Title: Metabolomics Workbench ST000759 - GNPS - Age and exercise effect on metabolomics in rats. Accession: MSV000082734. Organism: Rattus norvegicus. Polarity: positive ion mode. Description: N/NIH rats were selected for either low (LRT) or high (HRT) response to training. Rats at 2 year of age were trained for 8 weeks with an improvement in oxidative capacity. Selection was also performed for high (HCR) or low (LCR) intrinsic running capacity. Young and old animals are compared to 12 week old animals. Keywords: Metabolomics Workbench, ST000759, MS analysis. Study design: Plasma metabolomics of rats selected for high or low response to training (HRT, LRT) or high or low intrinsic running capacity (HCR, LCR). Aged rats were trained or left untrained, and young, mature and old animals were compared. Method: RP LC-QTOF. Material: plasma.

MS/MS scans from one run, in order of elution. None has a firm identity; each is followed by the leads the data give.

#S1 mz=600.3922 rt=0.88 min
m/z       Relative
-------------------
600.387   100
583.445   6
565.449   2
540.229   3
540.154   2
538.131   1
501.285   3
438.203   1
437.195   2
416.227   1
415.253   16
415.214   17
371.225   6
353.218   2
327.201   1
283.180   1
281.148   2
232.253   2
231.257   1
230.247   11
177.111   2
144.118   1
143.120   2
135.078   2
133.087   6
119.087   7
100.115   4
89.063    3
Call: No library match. No formula scored well. Fragments with one fitting formula: 133.087 C6H13O3+, 119.087 C9H11+. Possible markers: 133.087 (polyethylene glycol unit).

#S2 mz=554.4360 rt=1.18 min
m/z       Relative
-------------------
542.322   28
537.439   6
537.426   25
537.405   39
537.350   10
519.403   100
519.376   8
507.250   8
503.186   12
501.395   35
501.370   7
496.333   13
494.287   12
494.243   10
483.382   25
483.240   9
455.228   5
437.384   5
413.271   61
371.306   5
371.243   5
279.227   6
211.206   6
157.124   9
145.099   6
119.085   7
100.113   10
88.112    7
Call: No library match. No formula scored well. Losses from the precursor: H2O + NH3 to 519.403. Fragments with one fitting formula: 100.113 C6H14N+, 88.112 C5H14N+.

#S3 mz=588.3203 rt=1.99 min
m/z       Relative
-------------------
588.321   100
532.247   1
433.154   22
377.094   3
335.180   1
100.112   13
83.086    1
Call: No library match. Ranked ion formulas (unconfirmed): C29H52NO7P2+ (score 0.28, explains 81%). Fragments with one fitting formula: 100.112 C6H14N+, 83.086 C6H11+.

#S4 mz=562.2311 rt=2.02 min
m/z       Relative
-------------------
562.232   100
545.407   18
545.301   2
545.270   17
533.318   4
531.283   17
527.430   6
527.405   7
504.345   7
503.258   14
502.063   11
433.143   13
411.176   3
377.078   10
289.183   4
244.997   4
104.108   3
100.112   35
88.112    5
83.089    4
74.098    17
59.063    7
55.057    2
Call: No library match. No formula scored well. Fragments with one fitting formula: 104.108 C5H14NO+, 100.112 C6H14N+, 88.112 C5H14N+.

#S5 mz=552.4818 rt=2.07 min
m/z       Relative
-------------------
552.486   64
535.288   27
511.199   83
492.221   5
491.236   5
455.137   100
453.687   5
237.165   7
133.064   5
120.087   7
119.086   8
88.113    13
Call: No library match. No formula scored well. Fragments with one fitting formula: 119.086 C9H11+, 88.113 C5H14N+.

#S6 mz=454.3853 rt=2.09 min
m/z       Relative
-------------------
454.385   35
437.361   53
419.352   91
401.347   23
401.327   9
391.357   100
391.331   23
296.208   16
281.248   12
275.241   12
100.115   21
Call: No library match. No formula scored well. Losses from the precursor: NH3 to 437.361, H2O + NH3 to 419.352.

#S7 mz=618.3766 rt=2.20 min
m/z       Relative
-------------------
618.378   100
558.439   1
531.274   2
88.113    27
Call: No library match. Ranked ion formulas (unconfirmed): C38H52NO6+ (score 0.37, explains 73%). Fragments with one fitting formula: 88.113 C5H14N+.

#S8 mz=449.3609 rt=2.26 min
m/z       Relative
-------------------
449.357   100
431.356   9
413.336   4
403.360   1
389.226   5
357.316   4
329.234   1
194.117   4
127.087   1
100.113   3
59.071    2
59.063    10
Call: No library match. No formula scored well. Losses from the precursor: CH2O2 to 403.360. Fragments with one fitting formula: 100.113 C6H14N+.
